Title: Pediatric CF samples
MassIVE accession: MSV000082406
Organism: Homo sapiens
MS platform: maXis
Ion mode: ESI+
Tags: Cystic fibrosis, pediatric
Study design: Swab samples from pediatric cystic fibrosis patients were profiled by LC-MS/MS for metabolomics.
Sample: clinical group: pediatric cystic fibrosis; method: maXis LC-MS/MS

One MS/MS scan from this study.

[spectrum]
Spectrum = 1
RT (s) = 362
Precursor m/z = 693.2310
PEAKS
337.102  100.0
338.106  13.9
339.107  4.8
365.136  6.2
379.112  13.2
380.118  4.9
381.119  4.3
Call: Best ion formula, uncertain: C31H42NaO16+. This scan alone may not settle the call.
